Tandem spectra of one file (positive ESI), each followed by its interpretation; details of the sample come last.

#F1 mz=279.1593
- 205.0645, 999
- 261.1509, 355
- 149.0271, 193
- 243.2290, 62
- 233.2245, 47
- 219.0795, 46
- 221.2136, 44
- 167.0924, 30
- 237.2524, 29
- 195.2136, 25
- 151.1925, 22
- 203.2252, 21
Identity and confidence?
The ion is C16H23O4+. A better scan would help confirm this. Some main peaks are unassigned, so the spectrum may be mixed. Retention time: 3.8 min.

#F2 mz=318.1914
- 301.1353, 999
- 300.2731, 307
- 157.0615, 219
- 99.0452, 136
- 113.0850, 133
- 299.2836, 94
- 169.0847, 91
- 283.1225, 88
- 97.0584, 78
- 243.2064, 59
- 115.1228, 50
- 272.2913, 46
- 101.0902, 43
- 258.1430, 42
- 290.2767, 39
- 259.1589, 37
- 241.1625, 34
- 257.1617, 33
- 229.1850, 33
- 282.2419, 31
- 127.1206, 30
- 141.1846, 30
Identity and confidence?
The ion is C15H28NO6+. A better scan would help confirm this. Retention time: 3.8 min.

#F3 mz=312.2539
- 183.1021, 999 C10H15O3+ (C8H19N lost)
- 121.0650, 335 C8H9O+ (C10H25NO2 lost)
- 165.0912, 174 C10H13O2+ (C8H21NO lost)
- 291.2549, 51
- 168.9151, 43
- 176.0870, 41
- 90.0839, 39
Best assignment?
Tentatively NP-40, CC(C)(C)CC(C)(C)c1ccc(OCCOCCO)cc1 or a related isomer (C18H30O3, [M+NH4]+). Retention time: 3.9 min.
Possible structures for C18H30O3 [M+NH4]+ (probability): NP-40, CC(C)(C)CC(C)(C)c1ccc(OCCOCCO)cc1: 44% | none of these: 56%

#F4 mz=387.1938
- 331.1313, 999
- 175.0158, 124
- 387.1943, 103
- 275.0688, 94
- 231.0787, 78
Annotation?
Neutral losses: C4H8 to 331.1313. Candidate ion formulas, none certain: C19H32O6P+ (100% of fragment height). Assuming C19H32O6P+: fragments: 331.1313 C15H24O6P+, 275.0688 C11H16O6P+, 231.0787 C10H16O4P+, 175.0158 C6H8O4P+. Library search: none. Retention time: 4.0 min.

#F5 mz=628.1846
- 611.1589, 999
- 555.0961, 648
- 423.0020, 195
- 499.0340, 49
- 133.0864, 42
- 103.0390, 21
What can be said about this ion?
Neutral losses: NH3 to 611.1589. Candidate ion formulas, none certain: C22H34N3O18+ (97% of fragment height); C25H35NNaO16+ (97% of fragment height). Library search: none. Retention time: 4.1 min.

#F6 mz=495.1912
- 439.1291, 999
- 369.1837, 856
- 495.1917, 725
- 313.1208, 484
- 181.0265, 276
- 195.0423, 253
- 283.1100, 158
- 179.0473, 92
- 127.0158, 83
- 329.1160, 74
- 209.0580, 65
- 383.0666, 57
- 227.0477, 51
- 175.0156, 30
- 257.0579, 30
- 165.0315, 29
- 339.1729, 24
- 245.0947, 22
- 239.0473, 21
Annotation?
Neutral losses: C4H8 to 439.1291. Candidate ion formulas, none certain: C21H37O9P2+ (100% of fragment height). If right, neutral C21H36O9P2, [M+H]+. Assuming C21H37O9P2+: assigned ions: 439.1291 C17H29O9P2+, 383.0666 C13H21O9P2+, 369.1837 C19H30O5P+, 329.1160 C15H22O6P+, 313.1208 C15H22O5P+, 283.1100 C14H20O4P+, 227.0477 C10H12O4P+, 209.0580 C7H14O5P+, 195.0423 C6H12O5P+, 181.0265 C5H10O5P+, 179.0473 C6H12O4P+, 127.0158 C2H8O4P+. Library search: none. Retention time: 4.2 min.

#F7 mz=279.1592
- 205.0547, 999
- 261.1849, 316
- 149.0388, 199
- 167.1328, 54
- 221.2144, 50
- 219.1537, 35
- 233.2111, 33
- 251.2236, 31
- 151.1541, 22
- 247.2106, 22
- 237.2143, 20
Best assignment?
The ion is C16H23O4+. A better scan would help confirm this. Some main peaks are unassigned, so the spectrum may be mixed. Retention time: 4.2 min.

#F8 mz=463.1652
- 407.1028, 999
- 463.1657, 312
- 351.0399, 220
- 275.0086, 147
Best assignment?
Neutral losses: C4H8 to 407.1028. Candidate ion formulas, none certain: C29H23N2O4+ (95% of fragment height). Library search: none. Retention time: 4.3 min.

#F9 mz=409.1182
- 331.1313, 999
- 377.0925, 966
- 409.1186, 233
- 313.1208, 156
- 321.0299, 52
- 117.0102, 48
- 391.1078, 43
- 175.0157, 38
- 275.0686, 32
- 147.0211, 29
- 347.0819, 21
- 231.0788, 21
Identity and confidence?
Likely metal adduct ion. Retention time: 4.3 min.

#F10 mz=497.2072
- 419.1712, 999 C20H26ClN5O3+•
- 465.1817, 594 C24H26ClN6O2+ (CH4O lost)
- 401.2144, 423
- 479.1830, 266
- 447.1492, 235
- 197.0455, 126
- 441.1497, 71
- 440.1414, 43
- 301.2120, 29
Annotation?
[M+H]+ of C25H29ClN6O3, probably CCC(=O)Nc1cccc(Oc2nc(Nc3ccc(N4CCN(C)CC4)cc3OC)ncc2Cl)c1. A better scan would help confirm this. Retention time: 4.3 min.
Possible structures for C25H29ClN6O3 [M+H]+ (probability): CCC(=O)Nc1cccc(Oc2nc(Nc3ccc(N4CCN(C)CC4)cc3OC)ncc2Cl)c1: 75% | none of these: 25%

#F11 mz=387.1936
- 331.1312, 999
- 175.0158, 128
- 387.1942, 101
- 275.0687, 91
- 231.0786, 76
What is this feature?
Neutral losses: C4H8 to 331.1312. Candidate ion formulas, none certain: C19H32O6P+ (100% of fragment height); C24H28NaO3+ (100% of fragment height). Assuming C19H32O6P+: main product ions: 331.1312 C15H24O6P+, 275.0687 C11H16O6P+, 231.0786 C10H16O4P+, 175.0158 C6H8O4P+. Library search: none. Retention time: 4.4 min.

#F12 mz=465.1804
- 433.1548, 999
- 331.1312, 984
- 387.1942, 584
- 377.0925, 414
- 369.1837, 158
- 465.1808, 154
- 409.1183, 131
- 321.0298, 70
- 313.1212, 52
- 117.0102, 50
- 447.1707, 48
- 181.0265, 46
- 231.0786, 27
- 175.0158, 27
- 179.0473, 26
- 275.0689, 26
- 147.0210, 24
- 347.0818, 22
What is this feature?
Neutral losses: CH4O to 433.1548, C4H8 to 409.1183. Candidate ion formulas, none certain: C20H35O8P2+ (100% of fragment height). If right, neutral C20H34O8P2, [M+H]+. Assuming C20H35O8P2+: fragments: 447.1707 C20H33O7P2+, 433.1548 C19H31O7P2+, 409.1183 C16H27O8P2+, 377.0925 C15H23O7P2+, 369.1837 C19H30O5P+, 321.0298 C11H15O7P2+, 313.1212 C15H22O5P+, 181.0265 C5H10O5P+. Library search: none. Retention time: 4.5 min.

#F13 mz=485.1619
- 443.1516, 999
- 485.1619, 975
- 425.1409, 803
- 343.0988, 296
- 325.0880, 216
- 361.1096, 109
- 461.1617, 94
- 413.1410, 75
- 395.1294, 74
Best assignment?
Neutral losses: C2H2O to 443.1516, C2H4O2 to 425.1409. No formula scored well. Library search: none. Retention time: 4.7 min.

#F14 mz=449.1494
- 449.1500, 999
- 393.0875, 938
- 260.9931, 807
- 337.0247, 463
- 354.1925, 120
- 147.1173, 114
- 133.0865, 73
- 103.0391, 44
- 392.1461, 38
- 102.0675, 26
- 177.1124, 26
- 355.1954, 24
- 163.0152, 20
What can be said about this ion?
Neutral losses: C4H8 to 393.0875. Small ions: 147.1173 C11H15+, 133.0865 C6H13O3+. No formula scored well. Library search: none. Retention time: 4.7 min.

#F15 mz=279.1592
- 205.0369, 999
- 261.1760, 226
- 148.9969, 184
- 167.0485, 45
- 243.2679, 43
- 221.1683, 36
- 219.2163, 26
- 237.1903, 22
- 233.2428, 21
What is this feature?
The ion is C16H23O4+. A better scan would help confirm this. Some main peaks are unassigned, so the spectrum may be mixed. Retention time: 4.9 min.

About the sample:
Mass spectrometer: LTQ Velos ETD
Preparation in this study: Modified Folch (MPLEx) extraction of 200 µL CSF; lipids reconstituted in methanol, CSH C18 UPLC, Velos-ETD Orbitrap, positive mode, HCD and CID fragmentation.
Run type: pooled QC
Method: lipidomics LC-MS/MS positive mode
Dataset: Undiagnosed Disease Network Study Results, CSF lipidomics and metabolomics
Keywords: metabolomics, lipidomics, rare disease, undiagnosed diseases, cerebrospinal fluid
